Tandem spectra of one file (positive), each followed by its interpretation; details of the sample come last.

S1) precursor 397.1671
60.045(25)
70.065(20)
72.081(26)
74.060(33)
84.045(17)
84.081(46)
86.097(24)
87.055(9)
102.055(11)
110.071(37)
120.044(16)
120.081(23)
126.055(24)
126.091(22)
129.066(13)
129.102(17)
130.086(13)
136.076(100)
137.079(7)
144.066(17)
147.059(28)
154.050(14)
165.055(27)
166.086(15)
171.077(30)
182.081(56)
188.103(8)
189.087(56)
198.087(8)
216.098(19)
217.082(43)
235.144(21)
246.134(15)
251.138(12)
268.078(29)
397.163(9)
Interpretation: Fragments with one fitting formula: 171.077 C7H11N2O3+, 144.066 C6H10NO3+, 129.066 C5H9N2O2+, 102.055 C4H8NO2+, 87.055 C3H7N2O+, 86.097 C5H12N+, 84.081 C5H10N+, 84.045 C4H6NO+, 74.060 C3H8NO+, 72.081 C4H10N+, 70.065 C4H8N+, 60.045 C2H6NO+. Eluted at 0.6 min.

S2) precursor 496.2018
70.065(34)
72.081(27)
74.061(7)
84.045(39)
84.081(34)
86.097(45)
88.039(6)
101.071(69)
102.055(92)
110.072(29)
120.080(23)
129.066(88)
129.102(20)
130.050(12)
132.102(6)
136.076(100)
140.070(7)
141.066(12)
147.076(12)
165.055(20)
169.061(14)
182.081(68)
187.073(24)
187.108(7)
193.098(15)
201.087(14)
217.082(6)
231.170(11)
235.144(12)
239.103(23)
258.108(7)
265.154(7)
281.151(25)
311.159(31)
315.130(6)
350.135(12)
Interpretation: Fragments with one fitting formula: 147.076 C5H11N2O3+, 141.066 C6H9N2O2+, 130.050 C5H8NO3+, 129.066 C5H9N2O2+, 102.055 C4H8NO2+, 101.071 C4H9N2O+, 88.039 C3H6NO2+, 86.097 C5H12N+, 84.081 C5H10N+, 84.045 C4H6NO+, 74.061 C3H8NO+, 72.081 C4H10N+, 70.065 C4H8N+. Eluted at 0.8 min.

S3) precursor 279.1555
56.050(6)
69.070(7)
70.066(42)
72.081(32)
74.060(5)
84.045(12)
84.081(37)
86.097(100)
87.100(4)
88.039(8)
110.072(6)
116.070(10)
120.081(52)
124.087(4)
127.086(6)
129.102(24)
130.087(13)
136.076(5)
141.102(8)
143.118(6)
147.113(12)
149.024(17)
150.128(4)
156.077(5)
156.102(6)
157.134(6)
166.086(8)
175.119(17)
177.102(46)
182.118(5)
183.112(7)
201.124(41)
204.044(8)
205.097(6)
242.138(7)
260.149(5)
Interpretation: Candidate ion formulas, none certain: C11H23N2O6+ (score 0.26, explains 90%). Neutral losses: C5H8O4 to 147.113. Fragments with one fitting formula: 130.087 C6H12NO2+, 116.070 C5H10NO2+, 88.039 C3H6NO2+, 86.097 C5H12N+, 84.081 C5H10N+, 84.045 C4H6NO+, 72.081 C4H10N+, 70.066 C4H8N+, 69.070 C5H9+, 56.050 C3H6N+. Eluted at 1.1 min.

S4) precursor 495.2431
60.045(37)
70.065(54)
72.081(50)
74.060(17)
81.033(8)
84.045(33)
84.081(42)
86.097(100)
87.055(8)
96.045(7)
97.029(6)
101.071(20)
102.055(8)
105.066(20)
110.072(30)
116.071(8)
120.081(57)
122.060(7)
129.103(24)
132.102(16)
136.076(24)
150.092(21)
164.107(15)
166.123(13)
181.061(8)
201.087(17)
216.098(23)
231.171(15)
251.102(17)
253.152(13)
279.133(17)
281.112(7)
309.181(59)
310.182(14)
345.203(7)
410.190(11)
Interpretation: Fragments with one fitting formula: 166.123 C10H16NO+, 150.092 C9H12NO+, 132.102 C6H14NO2+, 116.071 C5H10NO2+, 105.066 C3H9N2O2+, 102.055 C4H8NO2+, 101.071 C4H9N2O+, 96.045 C5H6NO+, 87.055 C3H7N2O+, 86.097 C5H12N+, 84.081 C5H10N+, 84.045 C4H6NO+, 74.060 C3H8NO+, 72.081 C4H10N+, 70.065 C4H8N+, 60.045 C2H6NO+. Eluted at 1.3 min.

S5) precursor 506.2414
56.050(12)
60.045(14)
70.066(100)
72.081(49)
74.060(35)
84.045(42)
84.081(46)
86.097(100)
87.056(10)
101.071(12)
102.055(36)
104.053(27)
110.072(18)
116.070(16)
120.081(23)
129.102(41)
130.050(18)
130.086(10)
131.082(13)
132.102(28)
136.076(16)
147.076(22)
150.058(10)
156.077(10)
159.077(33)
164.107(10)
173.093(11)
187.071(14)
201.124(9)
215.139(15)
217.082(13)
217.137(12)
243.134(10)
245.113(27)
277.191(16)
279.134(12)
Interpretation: Fragments with one fitting formula: 164.107 C10H14NO+, 147.076 C5H11N2O3+, 136.076 C8H10NO+, 130.050 C5H8NO3+, 116.070 C5H10NO2+, 102.055 C4H8NO2+, 101.071 C4H9N2O+, 87.056 C3H7N2O+, 86.097 C5H12N+, 84.081 C5H10N+, 84.045 C4H6NO+, 74.060 C3H8NO+, 72.081 C4H10N+, 70.066 C4H8N+, 60.045 C2H6NO+, 56.050 C3H6N+. Eluted at 1.5 min.

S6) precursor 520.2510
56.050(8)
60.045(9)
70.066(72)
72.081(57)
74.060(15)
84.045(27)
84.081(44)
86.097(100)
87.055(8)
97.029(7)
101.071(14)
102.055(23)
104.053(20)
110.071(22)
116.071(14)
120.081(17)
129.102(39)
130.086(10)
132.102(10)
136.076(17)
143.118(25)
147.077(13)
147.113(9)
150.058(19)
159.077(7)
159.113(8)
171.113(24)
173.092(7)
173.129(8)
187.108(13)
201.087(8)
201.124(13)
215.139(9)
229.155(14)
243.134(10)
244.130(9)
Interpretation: Candidate ion formulas, none certain: C22H38N3O11+ (score 0.18, explains 91%). Fragments with one fitting formula: 173.092 C7H13N2O3+, 147.113 C6H15N2O2+, 147.077 C5H11N2O3+, 116.071 C5H10NO2+, 102.055 C4H8NO2+, 101.071 C4H9N2O+, 87.055 C3H7N2O+, 86.097 C5H12N+, 84.081 C5H10N+, 84.045 C4H6NO+, 74.060 C3H8NO+, 72.081 C4H10N+, 70.066 C4H8N+, 60.045 C2H6NO+, 56.050 C3H6N+. Eluted at 1.7 min.

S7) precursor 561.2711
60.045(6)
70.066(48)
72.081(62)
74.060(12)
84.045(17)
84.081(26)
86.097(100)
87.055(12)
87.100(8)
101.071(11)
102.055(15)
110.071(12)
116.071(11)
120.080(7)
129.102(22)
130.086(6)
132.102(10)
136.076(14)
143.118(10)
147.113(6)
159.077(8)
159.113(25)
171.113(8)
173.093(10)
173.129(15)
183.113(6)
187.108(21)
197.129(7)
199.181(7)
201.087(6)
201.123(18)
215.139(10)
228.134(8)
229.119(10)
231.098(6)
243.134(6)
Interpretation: Fragments with one fitting formula: 147.113 C6H15N2O2+, 143.118 C7H15N2O+, 136.076 C8H10NO+, 116.071 C5H10NO2+, 102.055 C4H8NO2+, 101.071 C4H9N2O+, 87.055 C3H7N2O+, 86.097 C5H12N+, 84.081 C5H10N+, 84.045 C4H6NO+, 74.060 C3H8NO+, 72.081 C4H10N+, 70.066 C4H8N+, 60.045 C2H6NO+. Eluted at 1.8 min.

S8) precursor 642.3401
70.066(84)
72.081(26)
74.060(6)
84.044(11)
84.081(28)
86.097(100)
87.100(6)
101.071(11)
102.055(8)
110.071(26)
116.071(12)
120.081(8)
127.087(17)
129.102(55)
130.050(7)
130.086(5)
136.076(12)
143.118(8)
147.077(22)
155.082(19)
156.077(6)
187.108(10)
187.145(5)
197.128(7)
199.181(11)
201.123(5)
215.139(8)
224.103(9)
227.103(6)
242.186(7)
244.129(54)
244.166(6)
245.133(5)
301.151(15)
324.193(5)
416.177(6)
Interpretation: Fragments with one fitting formula: 147.077 C5H11N2O3+, 143.118 C7H15N2O+, 130.050 C5H8NO3+, 127.087 C6H11N2O+, 116.071 C5H10NO2+, 102.055 C4H8NO2+, 101.071 C4H9N2O+, 86.097 C5H12N+, 84.081 C5H10N+, 84.044 C4H6NO+, 74.060 C3H8NO+, 72.081 C4H10N+, 70.066 C4H8N+. Eluted at 1.9 min.

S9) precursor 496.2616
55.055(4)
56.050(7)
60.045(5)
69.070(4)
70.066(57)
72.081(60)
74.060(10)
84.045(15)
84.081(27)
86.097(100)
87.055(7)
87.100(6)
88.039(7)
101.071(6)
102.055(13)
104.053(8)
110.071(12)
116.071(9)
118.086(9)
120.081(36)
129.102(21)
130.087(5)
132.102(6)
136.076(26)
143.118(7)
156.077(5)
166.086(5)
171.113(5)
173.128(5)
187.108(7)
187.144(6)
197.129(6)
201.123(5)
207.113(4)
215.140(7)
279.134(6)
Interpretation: Fragments with one fitting formula: 143.118 C7H15N2O+, 132.102 C6H14NO2+, 130.087 C6H12NO2+, 118.086 C5H12NO2+, 116.071 C5H10NO2+, 102.055 C4H8NO2+, 101.071 C4H9N2O+, 88.039 C3H6NO2+, 87.055 C3H7N2O+, 86.097 C5H12N+, 84.081 C5H10N+, 84.045 C4H6NO+, 74.060 C3H8NO+, 72.081 C4H10N+, 70.066 C4H8N+, 60.045 C2H6NO+, 56.050 C3H6N+. Eluted at 2.2 min.

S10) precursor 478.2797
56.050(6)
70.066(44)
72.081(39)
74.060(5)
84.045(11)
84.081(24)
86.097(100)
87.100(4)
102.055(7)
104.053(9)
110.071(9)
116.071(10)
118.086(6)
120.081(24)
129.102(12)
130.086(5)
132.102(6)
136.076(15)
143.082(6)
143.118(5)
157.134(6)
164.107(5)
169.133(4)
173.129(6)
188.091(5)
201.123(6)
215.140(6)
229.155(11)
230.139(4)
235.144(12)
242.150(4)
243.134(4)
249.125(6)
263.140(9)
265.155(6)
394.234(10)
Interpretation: Fragments with one fitting formula: 157.134 C8H17N2O+, 143.082 C6H11N2O2+, 118.086 C5H12NO2+, 116.071 C5H10NO2+, 102.055 C4H8NO2+, 86.097 C5H12N+, 84.081 C5H10N+, 84.045 C4H6NO+, 74.060 C3H8NO+, 72.081 C4H10N+, 70.066 C4H8N+, 56.050 C3H6N+. Eluted at 2.3 min.

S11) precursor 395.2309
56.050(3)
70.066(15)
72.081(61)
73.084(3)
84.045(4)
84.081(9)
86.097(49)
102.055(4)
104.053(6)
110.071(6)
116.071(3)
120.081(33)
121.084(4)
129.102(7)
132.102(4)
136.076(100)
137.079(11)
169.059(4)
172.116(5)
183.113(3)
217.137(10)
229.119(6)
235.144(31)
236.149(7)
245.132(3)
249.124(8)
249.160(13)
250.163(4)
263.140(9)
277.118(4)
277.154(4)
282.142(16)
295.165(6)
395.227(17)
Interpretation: Fragments with one fitting formula: 86.097 C5H12N+, 84.081 C5H10N+, 72.081 C4H10N+, 70.066 C4H8N+. Eluted at 2.3 min.

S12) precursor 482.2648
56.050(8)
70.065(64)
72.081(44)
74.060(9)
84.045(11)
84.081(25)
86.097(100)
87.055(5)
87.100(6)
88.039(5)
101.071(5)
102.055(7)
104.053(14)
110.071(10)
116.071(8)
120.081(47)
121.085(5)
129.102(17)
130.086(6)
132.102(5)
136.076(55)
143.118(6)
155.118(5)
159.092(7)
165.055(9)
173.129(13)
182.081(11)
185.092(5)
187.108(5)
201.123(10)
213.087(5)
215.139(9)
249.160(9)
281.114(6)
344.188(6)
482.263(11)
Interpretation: Candidate ion formulas, none certain: C27H36N3O5+ (score 0.18, explains 96%). Fragments with one fitting formula: 159.092 C10H11N2+, 143.118 C7H15N2O+, 116.071 C5H10NO2+, 102.055 C4H8NO2+, 88.039 C3H6NO2+, 86.097 C5H12N+, 84.081 C5H10N+, 84.045 C4H6NO+, 74.060 C3H8NO+, 72.081 C4H10N+, 70.065 C4H8N+, 56.050 C3H6N+. Eluted at 2.3 min.

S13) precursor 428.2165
55.055(4)
60.045(3)
70.066(81) C4H8N+
72.081(100) C4H10N+
84.045(5) C4H6NO+
84.081(11) C5H10N+
86.097(84) C5H12N+
104.053(3)
110.071(7) C5H8N3+
116.071(11) C5H10NO2+
120.081(25)
129.102(6)
130.086(3)
132.102(7) C6H14NO2+
136.076(68) C8H10NO+
137.079(5)
143.118(4)
166.086(4) C9H12NO2+
169.134(3)
171.149(34) C9H19N2O+
173.129(27) C8H17N2O2+
185.165(9) C10H21N2O+
197.128(3)
199.144(35) C10H19N2O2+
199.180(6) C11H23N2O+
201.123(12) C9H17N2O3+
203.139(4)
213.160(6) C11H21N2O2+
227.176(4)
229.155(85) C11H21N2O3+ (loss of C12H9NO2)
231.171(29) C11H23N2O3+ (loss of C12H7NO2)
235.144(29) C13H19N2O2+ (loss of C10H11NO3)
236.148(5)
263.139(8) C14H19N2O3+ (loss of C9H11NO2)
Interpretation: C23H30N3O5+; most likely C23H29N3O5 as [M+H]+. No structure assigned. Confidence 0.70. Eluted at 2.5 min.
Candidates for C23H29N3O5 [M+H]+, with the chance of each: 0.13 Val-Tyr-Phe, CC(C)C(N)C(=O)NC(Cc1ccc(O)cc1)C(=O)NC(Cc1ccccc1)C(=O)O; 0.87 not listed

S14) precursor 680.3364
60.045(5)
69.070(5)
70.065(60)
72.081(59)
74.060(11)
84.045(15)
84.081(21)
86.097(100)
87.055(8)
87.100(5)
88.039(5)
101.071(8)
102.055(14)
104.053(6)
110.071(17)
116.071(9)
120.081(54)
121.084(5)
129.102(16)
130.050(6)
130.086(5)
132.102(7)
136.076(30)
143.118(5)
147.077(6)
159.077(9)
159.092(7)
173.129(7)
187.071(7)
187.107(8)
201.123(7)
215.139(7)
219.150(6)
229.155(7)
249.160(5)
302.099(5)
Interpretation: Fragments with one fitting formula: 159.092 C10H11N2+, 159.077 C6H11N2O3+, 147.077 C5H11N2O3+, 132.102 C6H14NO2+, 130.050 C5H8NO3+, 116.071 C5H10NO2+, 102.055 C4H8NO2+, 101.071 C4H9N2O+, 87.055 C3H7N2O+, 86.097 C5H12N+, 84.081 C5H10N+, 84.045 C4H6NO+, 74.060 C3H8NO+, 72.081 C4H10N+, 70.065 C4H8N+, 60.045 C2H6NO+. Eluted at 2.5 min.

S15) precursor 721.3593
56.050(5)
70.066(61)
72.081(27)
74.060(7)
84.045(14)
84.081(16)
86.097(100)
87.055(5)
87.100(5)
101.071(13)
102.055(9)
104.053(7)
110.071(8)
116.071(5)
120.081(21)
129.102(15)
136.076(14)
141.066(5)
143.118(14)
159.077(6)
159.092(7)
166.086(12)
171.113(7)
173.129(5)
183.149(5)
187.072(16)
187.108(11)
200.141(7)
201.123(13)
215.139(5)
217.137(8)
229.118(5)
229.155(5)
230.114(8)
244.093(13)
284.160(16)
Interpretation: Fragments with one fitting formula: 159.092 C10H11N2+, 143.118 C7H15N2O+, 141.066 C6H9N2O2+, 116.071 C5H10NO2+, 102.055 C4H8NO2+, 101.071 C4H9N2O+, 87.055 C3H7N2O+, 86.097 C5H12N+, 84.081 C5H10N+, 84.045 C4H6NO+, 74.060 C3H8NO+, 72.081 C4H10N+, 70.066 C4H8N+, 56.050 C3H6N+. Eluted at 2.5 min.

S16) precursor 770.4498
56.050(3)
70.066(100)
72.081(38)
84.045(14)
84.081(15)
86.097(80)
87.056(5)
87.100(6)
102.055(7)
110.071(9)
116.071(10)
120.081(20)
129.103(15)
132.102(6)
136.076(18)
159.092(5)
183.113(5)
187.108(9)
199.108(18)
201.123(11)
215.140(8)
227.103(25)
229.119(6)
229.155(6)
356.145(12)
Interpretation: Fragments with one fitting formula: 132.102 C6H14NO2+, 116.071 C5H10NO2+, 102.055 C4H8NO2+, 87.056 C3H7N2O+, 86.097 C5H12N+, 84.081 C5H10N+, 84.045 C4H6NO+, 72.081 C4H10N+, 70.066 C4H8N+. Eluted at 2.7 min.

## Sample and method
Species: Mus musculus
MS platform: Q Exactive
Method: C18 UHPLC, Q Exactive, positive mode
Material: feces
Strain: C57BL/6N
Dataset: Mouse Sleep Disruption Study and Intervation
